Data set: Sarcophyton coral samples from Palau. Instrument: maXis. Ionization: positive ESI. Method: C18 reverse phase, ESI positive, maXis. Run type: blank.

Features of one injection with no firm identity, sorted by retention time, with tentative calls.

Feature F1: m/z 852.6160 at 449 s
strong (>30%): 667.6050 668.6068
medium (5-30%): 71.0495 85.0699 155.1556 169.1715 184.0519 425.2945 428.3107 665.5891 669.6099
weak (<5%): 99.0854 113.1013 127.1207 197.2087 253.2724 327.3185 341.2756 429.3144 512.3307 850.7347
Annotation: Ion formula probably C48H87NO9P+.
Fragment ions: 665.5891 C45H77O3+; 71.0495 C4H7O+

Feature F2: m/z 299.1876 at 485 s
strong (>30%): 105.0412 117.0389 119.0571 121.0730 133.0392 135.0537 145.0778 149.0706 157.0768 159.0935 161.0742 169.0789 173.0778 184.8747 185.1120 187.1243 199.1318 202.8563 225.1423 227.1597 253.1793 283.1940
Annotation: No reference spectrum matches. Formula: undetermined. Fragments with one fitting formula: 133.0392 C7H5N2O+.

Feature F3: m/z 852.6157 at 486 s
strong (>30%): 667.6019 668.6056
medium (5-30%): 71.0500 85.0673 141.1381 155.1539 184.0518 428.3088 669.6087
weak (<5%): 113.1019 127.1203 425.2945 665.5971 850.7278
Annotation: Ion formula probably C48H87NO9P+.
Fragment ions: 667.6019 C45H79O3+; 71.0500 C4H7O+

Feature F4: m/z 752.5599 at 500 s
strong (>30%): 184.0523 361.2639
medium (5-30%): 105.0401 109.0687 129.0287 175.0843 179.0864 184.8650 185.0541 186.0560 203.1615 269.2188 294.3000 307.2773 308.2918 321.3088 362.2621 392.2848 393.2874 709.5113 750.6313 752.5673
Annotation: Ion formula probably C43H79NO7P+. Class: Glycerophospholipids.
Fragment ions: 752.5673 C43H79NO7P+ precursor; 179.0864 C14H11+

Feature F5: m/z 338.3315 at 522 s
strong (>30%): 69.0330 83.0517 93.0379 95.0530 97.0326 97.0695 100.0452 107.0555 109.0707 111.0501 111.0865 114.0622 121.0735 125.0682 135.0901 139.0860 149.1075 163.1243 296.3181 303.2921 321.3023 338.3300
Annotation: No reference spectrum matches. Formula: undetermined. Fragments with one fitting formula: 69.0330 C4H5O+.

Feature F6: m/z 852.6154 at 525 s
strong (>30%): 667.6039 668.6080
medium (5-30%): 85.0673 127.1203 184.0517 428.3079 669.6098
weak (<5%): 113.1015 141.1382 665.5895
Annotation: Ion formula probably C48H87NO9P+.
Fragment ions: 668.6080 C41H83NO3P+; 667.6039 C45H79O3+

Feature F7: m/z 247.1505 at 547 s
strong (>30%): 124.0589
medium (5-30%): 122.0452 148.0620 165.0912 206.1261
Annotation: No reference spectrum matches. Formula: undetermined.

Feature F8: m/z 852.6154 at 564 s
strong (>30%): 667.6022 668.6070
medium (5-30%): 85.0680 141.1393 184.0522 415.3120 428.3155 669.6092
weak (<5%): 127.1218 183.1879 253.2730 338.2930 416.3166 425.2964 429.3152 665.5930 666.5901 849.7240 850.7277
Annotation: Ion formula probably C48H87NO9P+.
Fragment ions: 667.6022 C45H79O3+; 428.3155 C27H42NO3+
